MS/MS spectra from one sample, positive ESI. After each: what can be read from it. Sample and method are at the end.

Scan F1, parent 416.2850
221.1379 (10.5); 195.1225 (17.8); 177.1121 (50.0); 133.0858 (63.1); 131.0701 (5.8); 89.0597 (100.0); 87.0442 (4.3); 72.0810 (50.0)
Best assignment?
Ion formula probably C18H42NO9+. Likely class: Organooxygen compounds. Estimated probability 0.84. Retention time: 2.6 min.
Peak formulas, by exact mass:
- 221.1379 C10H21O5+ (C8H21NO4 lost)
- 195.1225 C8H19O5+
- 177.1121 C8H17O4+
- 133.0858 C6H13O3+
- 131.0701 C6H11O3+
- 89.0597 C4H9O2+
- 87.0442 C4H7O2+

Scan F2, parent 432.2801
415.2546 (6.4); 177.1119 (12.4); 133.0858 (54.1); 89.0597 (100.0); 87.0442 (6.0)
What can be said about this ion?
Likely Nonaethylene glycol, OCCOCCOCCOCCOCCOCCOCCOCCOCCO (C18H38O10, [M+NH4]+). Estimated probability 0.88. Retention time: 2.6 min.
Peak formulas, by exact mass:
- 415.2546 C18H39O10+ (NH3 lost)
- 177.1119 C8H17O4+ (*CCOCCOCCOCCO)
- 133.0858 C6H13O3+ (*CCOCCOCCO)
- 89.0597 C4H9O2+ (*CCOCCO)
- 87.0442 C4H7O2+
Ranked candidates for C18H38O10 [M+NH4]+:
- Nonaethylene glycol, OCCOCCOCCOCCOCCOCCOCCOCCOCCO, p=0.88
- none of these, p=0.12

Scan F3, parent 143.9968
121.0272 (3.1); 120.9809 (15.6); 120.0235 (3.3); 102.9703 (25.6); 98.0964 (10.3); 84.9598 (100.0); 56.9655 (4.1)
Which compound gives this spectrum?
Probably not a sample metabolite as such: calcium adduct ion, CaC4H5N2Na+. Estimated probability 0.80. Retention time: 3.1 min.

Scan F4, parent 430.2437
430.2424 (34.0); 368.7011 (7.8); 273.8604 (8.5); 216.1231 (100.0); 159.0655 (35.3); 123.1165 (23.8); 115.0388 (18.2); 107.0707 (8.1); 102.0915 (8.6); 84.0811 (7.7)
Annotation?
Likely COC(=O)CCC(=O)OCCN1C(C)(C)CC(OC(=O)CCC(=O)OC)CC1(C)C (C21H35NO8, [M+H]+). Estimated probability 0.75. Retention time: 3.2 min.
Peak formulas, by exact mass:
- 430.2424 precursor
- 216.1231 C10H18NO4+
- 159.0655 C7H11O4+ (*CCOC(=O)CCC(=O)OC)
- 123.1165 C9H15+
- 115.0388 C5H7O3+ (*C(=O)CCC(=O)OC)
- 107.0707 C4H11O3+
- 102.0915 C5H12NO+
- 84.0811 C5H10N+ tetrahydropyridinium (piperidine type)
Ranked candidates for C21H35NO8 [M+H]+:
- COC(=O)CCC(=O)OCCN1C(C)(C)CC(OC(=O)CCC(=O)OC)CC1(C)C, p=0.75
- none of these, p=0.25

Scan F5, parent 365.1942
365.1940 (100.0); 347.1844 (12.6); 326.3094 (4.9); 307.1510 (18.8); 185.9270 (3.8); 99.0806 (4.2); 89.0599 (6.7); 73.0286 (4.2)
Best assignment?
Ion C18H30NaO6+, likely [M+Na]+ of C18H30O6; structure open. A better scan would help confirm this. Estimated probability 0.84. Retention time: 3.2 min.
Peak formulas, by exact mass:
- 365.1940 precursor
- 307.1510 C15H24NaO5+ (C3H6O lost)
- 99.0806 C6H11O+
- 89.0599 C4H9O2+
- 73.0286 C3H5O2+

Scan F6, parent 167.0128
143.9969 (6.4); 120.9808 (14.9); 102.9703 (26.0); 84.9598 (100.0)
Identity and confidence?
Likely inorganic or metal-containing ion. Estimated probability 0.80. Retention time: 3.4 min.

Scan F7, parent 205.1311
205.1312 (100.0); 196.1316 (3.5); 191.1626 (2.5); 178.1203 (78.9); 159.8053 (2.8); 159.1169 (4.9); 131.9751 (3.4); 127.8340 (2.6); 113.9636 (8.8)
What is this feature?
Ion formula C10H18N2NaO+; adduct and structure open. A better scan would help confirm this. Estimated probability 0.93. Retention time: 3.4 min.
Peak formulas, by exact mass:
- 205.1312 precursor
- 178.1203 C9H17NNaO+ (HCN lost)

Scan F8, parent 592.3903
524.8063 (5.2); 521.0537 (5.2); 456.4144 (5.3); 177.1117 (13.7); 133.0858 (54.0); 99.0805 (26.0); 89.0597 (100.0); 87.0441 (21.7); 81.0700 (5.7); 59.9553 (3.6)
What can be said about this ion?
Ion C26H58NO13+, likely [M+NH4]+ of C26H54O13; structure open. Likely class: Organooxygen compounds. Estimated probability 0.80. Retention time: 3.4 min.
Peak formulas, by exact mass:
- 177.1117 C8H17O4+
- 133.0858 C6H13O3+
- 99.0805 C6H11O+
- 89.0597 C4H9O2+
- 87.0441 C4H7O2+
- 81.0700 C6H9+
Ranked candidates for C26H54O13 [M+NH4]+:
- CCOCCOCCOCCOCCOCCOCCOCCOCCOCCOCCOCCOCCO, p=0.16
- OCCOCCOCCOCCOCCOCCCCOCCOCCOCCOCCOCCOCCO, p=0.09
- none of these, p=0.75

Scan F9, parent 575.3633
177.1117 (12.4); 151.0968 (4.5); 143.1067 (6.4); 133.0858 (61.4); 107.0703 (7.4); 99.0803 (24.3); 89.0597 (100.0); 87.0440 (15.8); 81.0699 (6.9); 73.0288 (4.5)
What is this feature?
Ion C26H55O13+, likely [M+H]+ of C26H54O13; structure open. Estimated probability 0.79. Retention time: 3.4 min.
Peak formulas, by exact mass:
- 177.1117 C8H17O4+
- 151.0968 C6H15O4+
- 143.1067 C8H15O2+
- 133.0858 C6H13O3+
- 107.0703 C4H11O3+
- 99.0803 C6H11O+
- 89.0597 C4H9O2+
- 87.0440 C4H7O2+
- 81.0699 C6H9+
- 73.0288 C3H5O2+
Ranked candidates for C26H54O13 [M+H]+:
- CCC(CO)(COCCOCCOCCOCCOCCO)COCCOCCOCCOCCOCCO (in silico), p=0.11
- none of these, p=0.89

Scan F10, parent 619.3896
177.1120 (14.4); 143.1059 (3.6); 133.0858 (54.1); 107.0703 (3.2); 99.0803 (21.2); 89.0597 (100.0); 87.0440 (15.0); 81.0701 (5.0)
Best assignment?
Ion formula probably C28H59O14+. Estimated probability 0.65. Retention time: 3.5 min.
Peak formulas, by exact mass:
- 177.1120 C8H17O4+
- 133.0858 C6H13O3+
- 99.0803 C6H11O+
- 89.0597 C4H9O2+
- 87.0440 C4H7O2+
- 81.0701 C6H9+

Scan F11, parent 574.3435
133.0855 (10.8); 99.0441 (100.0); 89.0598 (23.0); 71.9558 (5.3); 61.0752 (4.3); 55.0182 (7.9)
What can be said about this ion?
Likely C=CC(=O)OCCOCCOCCOCCOCCOCCOCCOCCOCCOCCOCCO (C25H48O13, [M+NH4]+). Likely class: Carboxylic acids and derivatives. Estimated probability 0.73. Retention time: 3.5 min.
Peak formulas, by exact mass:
- 133.0855 C6H13O3+
- 99.0441 C5H7O2+ (*CCOC(=O)C=C)
- 89.0598 C4H9O2+
- 55.0182 C3H3O+
Ranked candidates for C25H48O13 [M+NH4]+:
- C=CC(=O)OCCOCCOCCOCCOCCOCCOCCOCCOCCOCCOCCO, p=0.73
- none of these, p=0.27

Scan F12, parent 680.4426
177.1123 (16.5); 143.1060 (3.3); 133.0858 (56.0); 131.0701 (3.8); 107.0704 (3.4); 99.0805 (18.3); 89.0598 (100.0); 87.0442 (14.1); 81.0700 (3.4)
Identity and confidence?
Ion C30H66NO15+, likely [M+NH4]+ of C30H62O15; structure open. Estimated probability 0.86. Retention time: 3.6 min.
Peak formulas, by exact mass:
- 177.1123 C8H17O4+
- 133.0858 C6H13O3+
- 99.0805 C6H11O+
- 89.0598 C4H9O2+
- 87.0442 C4H7O2+
Ranked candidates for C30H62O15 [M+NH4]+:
- CCOCCOCCOCCOCCOCCOCCOCCOCCOCCOCCOCCOCCOCCOCCO, p=0.43
- OCCOCCOCCOCCOCCOCCOCCCCOCCOCCOCCOCCOCCOCCOCCO, p=0.17
- none of these, p=0.40

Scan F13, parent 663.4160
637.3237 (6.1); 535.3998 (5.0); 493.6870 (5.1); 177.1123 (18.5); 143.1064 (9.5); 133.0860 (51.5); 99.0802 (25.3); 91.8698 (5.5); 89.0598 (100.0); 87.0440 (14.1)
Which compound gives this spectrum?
Ion C30H63O15+, likely [M+H]+ of C30H62O15; structure open. Likely class: Organooxygen compounds. Estimated probability 0.73. Retention time: 3.6 min.
Peak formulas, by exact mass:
- 177.1123 C8H17O4+
- 143.1064 C8H15O2+
- 133.0860 C6H13O3+
- 99.0802 C6H11O+
- 89.0598 C4H9O2+
- 87.0440 C4H7O2+

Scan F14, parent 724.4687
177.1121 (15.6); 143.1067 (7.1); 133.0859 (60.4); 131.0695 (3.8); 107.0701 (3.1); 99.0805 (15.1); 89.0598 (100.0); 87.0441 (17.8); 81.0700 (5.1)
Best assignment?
Ion formula probably C32H70NO16+. Estimated probability 0.59. Retention time: 3.6 min.
Peak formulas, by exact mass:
- 177.1121 C8H17O4+
- 143.1067 C8H15O2+
- 133.0859 C6H13O3+
- 99.0805 C6H11O+
- 89.0598 C4H9O2+
- 87.0441 C4H7O2+
- 81.0700 C6H9+
Ranked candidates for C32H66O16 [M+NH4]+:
- OCCOCCOCCOCCOCCOCCOCCOCCCCOCCOCCOCCOCCOCCOCCOCCO (in silico), p=0.11
- CCOCCOCCOCCOCCOCCOCCOCCOCCOCCOCCOCCOCCOCCOCCOCCO, p=0.04
- none of these, p=0.85

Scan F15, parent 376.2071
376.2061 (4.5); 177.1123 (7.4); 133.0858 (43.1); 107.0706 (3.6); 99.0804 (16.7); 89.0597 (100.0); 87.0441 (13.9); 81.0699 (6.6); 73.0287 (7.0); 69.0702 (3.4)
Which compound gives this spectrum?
Ion formula probably C16H30N3O7+. This ion alone may not settle the call. Estimated probability 0.56. Retention time: 3.7 min.
Peak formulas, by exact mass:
- 376.2061 precursor
- 177.1123 C8H17O4+ (C8H13N3O3 lost)
- 133.0858 C6H13O3+
- 99.0804 C6H11O+
- 89.0597 C4H9O2+
- 87.0441 C4H7O2+
- 81.0699 C6H9+
- 73.0287 C3H5O2+

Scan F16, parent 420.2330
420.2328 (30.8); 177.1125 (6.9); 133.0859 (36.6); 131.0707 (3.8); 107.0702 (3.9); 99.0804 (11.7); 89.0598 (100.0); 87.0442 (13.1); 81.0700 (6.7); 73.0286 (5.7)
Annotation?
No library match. Formula: undetermined. Low-mass fragments fit 133.0859 C6H13O3+, 99.0804 C6H11O+, 89.0598 C4H9O2+, 87.0442 C4H7O2+, 81.0700 C6H9+, 73.0286 C3H5O2+. Retention time: 3.7 min.

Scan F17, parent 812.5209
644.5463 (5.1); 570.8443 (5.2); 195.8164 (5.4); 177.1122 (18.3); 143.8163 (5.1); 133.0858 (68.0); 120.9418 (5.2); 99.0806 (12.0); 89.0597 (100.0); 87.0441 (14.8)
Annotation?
Ion C36H78NO18+, likely [M+NH4]+ of C36H74O18; structure open. Likely class: Organooxygen compounds. Estimated probability 0.89. Retention time: 3.8 min.
Peak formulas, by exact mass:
- 177.1122 C8H17O4+
- 133.0858 C6H13O3+
- 99.0806 C6H11O+
- 89.0597 C4H9O2+
- 87.0441 C4H7O2+
Ranked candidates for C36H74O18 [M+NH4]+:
- CCC(COCCOCCOCCOCCOCCO)(COCCOCCOCCOCCOCCO)COCCOCCOCCOCCOCCO, p=0.30
- CCC(COCCOCCOCCOCCO)(COCCOCCOCCOCCO)COCCOCCOCCOCCOCCOCCOCCO (in silico), p=0.05
- CCC(CO)(COCCOCCOCCOCCOCCOCCOCCO)COCCOCCOCCOCCOCCOCCOCCOCCO (in silico), p=0.04
- none of these, p=0.61

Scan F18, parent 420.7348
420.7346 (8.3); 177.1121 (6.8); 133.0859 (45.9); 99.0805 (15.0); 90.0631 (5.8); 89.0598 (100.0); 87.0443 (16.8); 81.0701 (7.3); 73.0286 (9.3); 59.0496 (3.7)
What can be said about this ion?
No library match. Formula: undetermined. Low-mass fragments fit 133.0859 C6H13O3+, 99.0805 C6H11O+, 89.0598 C4H9O2+, 87.0443 C4H7O2+, 81.0701 C6H9+, 73.0286 C3H5O2+. Retention time: 3.8 min.

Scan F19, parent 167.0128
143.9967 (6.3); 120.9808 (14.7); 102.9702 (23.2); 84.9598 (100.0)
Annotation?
Likely inorganic or metal-containing ion. Estimated probability 0.80. Retention time: 3.8 min.

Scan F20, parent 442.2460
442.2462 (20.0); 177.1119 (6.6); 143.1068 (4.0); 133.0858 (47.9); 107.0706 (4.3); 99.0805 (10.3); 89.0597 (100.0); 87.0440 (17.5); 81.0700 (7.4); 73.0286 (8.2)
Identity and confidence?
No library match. Tentative formulas, best first: C19H40NO8S+ (score 0.13, explains 92%). Low-mass fragments fit 133.0858 C6H13O3+, 99.0805 C6H11O+, 89.0597 C4H9O2+, 87.0440 C4H7O2+, 81.0700 C6H9+, 73.0286 C3H5O2+. Retention time: 3.8 min.

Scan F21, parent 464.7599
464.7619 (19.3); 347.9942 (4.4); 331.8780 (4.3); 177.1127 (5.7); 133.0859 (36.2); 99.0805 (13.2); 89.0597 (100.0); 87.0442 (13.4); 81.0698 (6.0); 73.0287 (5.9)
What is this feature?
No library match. Formula: undetermined. Low-mass fragments fit 133.0859 C6H13O3+, 99.0805 C6H11O+, 89.0597 C4H9O2+, 87.0442 C4H7O2+, 81.0698 C6H9+, 73.0287 C3H5O2+. Retention time: 3.8 min.

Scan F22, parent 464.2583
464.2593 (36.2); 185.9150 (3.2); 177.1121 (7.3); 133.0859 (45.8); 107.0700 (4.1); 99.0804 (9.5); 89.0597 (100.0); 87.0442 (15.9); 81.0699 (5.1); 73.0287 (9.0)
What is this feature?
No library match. Formula: undetermined. Low-mass fragments fit 133.0859 C6H13O3+, 99.0804 C6H11O+, 89.0597 C4H9O2+, 87.0442 C4H7O2+, 81.0699 C6H9+, 73.0287 C3H5O2+. Retention time: 3.9 min.

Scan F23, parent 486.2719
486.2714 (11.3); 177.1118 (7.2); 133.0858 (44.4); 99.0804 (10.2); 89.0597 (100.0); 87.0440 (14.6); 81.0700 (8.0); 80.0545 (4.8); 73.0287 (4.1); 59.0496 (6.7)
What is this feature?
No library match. Formula: undetermined. Low-mass fragments fit 133.0858 C6H13O3+, 99.0804 C6H11O+, 89.0597 C4H9O2+, 87.0440 C4H7O2+, 81.0700 C6H9+, 59.0496 C3H7O+. Retention time: 3.9 min.

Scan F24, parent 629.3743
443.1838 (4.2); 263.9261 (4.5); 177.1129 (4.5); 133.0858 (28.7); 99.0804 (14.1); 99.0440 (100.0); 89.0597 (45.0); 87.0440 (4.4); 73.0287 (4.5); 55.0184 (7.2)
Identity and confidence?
Ion formula probably C29H57O14+. Estimated probability 0.67. Retention time: 4.1 min.
Peak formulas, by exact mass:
- 177.1129 C8H17O4+
- 133.0858 C6H13O3+
- 99.0804 C6H11O+
- 99.0440 C5H7O2+
- 89.0597 C4H9O2+
- 87.0440 C4H7O2+
- 73.0287 C3H5O2+
- 55.0184 C3H3O+

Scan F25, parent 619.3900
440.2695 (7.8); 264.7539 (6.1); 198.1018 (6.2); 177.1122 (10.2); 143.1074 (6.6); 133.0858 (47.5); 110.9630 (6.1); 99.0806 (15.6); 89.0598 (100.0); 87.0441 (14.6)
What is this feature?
Ion formula probably C28H59O14+. Estimated probability 0.65. Retention time: 4.2 min.
Peak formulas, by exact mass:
- 177.1122 C8H17O4+
- 143.1074 C8H15O2+
- 133.0858 C6H13O3+
- 99.0806 C6H11O+
- 89.0598 C4H9O2+
- 87.0441 C4H7O2+

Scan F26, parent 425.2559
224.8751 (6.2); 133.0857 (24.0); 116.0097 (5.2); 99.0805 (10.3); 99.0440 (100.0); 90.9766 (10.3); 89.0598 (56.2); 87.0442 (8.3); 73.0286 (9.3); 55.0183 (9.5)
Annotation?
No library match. Tentative formulas, best first: C20H41O7S+ (score 0.37, explains 79%). Low-mass fragments fit 133.0857 C6H13O3+, 99.0805 C6H11O+, 99.0440 C5H7O2+, 89.0598 C4H9O2+, 87.0442 C4H7O2+, 73.0286 C3H5O2+, 55.0183 C3H3O+. Retention time: 4.3 min.

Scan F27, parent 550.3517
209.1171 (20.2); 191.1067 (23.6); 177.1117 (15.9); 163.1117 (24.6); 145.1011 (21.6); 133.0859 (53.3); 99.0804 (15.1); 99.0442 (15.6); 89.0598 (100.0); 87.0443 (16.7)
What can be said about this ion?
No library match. Formula: undetermined. Low-mass fragments fit 163.1117 C11H15O+, 145.1011 C11H13+, 133.0859 C6H13O3+, 99.0804 C6H11O+, 99.0442 C5H7O2+, 89.0598 C4H9O2+, 87.0443 C4H7O2+. Retention time: 4.5 min.

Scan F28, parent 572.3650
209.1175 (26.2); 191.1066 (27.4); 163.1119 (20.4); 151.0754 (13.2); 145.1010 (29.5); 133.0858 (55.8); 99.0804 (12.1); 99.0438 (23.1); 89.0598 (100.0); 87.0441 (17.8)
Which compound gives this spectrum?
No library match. Tentative formulas, best first: C26H54NO12+ (score 0.62, explains 100%). If right, neutral C26H50O12, [M+NH4]+. Under C26H54NO12+: assigned ions: 209.1175 C12H17O3+, 191.1066 C12H15O2+, 163.1119 C11H15O+, 151.0754 C9H11O2+, 145.1010 C11H13+, 133.0858 C6H13O3+, 99.0804 C6H11O+, 99.0438 C5H7O2+, 89.0598 C4H9O2+, 87.0441 C4H7O2+. Retention time: 4.5 min.

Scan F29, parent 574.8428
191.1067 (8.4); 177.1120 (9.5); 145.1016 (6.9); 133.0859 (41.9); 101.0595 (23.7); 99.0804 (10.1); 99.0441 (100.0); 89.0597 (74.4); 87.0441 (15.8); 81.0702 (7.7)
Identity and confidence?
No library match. Formula: undetermined. Low-mass fragments fit 145.1016 C11H13+, 133.0859 C6H13O3+, 101.0595 C5H9O2+, 99.0804 C6H11O+, 99.0441 C5H7O2+, 89.0597 C4H9O2+, 87.0441 C4H7O2+, 81.0702 C6H9+. Retention time: 4.5 min.

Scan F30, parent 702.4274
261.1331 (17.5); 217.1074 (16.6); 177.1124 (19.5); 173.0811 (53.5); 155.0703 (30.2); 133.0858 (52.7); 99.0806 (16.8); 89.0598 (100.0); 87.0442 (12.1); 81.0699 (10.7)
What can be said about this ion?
Ion formula probably C32H64NO15+. Estimated probability 0.51. Retention time: 4.6 min.
Peak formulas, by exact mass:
- 261.1331 C12H21O6+
- 217.1074 C10H17O5+
- 177.1124 C8H17O4+
- 173.0811 C8H13O4+
- 155.0703 C8H11O3+
- 133.0858 C6H13O3+
- 99.0806 C6H11O+
- 89.0598 C4H9O2+
- 87.0442 C4H7O2+
- 81.0699 C6H9+

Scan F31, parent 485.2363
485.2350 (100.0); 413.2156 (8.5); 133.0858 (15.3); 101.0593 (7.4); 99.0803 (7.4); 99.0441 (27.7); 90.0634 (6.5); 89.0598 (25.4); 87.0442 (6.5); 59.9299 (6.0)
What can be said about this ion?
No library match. Tentative formulas, best first: C22H38NaO10+ (score 0.14, explains 64%); C24H37O10+ (score 0.13, explains 64%). Low-mass fragments fit 133.0858 C6H13O3+, 101.0593 C5H9O2+, 99.0803 C6H11O+, 99.0441 C5H7O2+, 89.0598 C4H9O2+, 87.0442 C4H7O2+. Retention time: 4.8 min.

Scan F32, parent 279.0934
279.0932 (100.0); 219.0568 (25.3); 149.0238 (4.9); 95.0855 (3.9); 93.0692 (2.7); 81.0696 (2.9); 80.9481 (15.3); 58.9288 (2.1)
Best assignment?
Ion formula C18H16OP+; adduct and structure open. Retention time: 4.8 min.

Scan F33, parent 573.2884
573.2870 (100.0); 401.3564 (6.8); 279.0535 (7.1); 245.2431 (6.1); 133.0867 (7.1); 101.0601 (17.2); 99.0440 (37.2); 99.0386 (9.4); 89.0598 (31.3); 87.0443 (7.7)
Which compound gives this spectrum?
Ion C26H46NaO12+, likely [M+Na]+ of C26H46O12; structure open. Estimated probability 0.75. Retention time: 4.8 min.
Peak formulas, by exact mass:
- 573.2870 precursor
- 133.0867 C6H13O3+
- 101.0601 C5H9O2+
- 99.0440 C5H7O2+
- 89.0598 C4H9O2+
- 87.0443 C4H7O2+

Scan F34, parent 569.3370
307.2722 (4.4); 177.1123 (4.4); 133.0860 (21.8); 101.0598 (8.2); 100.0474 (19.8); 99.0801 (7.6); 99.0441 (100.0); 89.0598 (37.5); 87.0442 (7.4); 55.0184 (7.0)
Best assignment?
Ion C26H50NO12+, likely [M+NH4]+ of C26H46O12; structure open. What was isolated is the M+1 isotope of that ion. Estimated probability 0.84. Retention time: 4.9 min.

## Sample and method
Source given for the study: environmental samples
MS platform: Q Exactive
Sample: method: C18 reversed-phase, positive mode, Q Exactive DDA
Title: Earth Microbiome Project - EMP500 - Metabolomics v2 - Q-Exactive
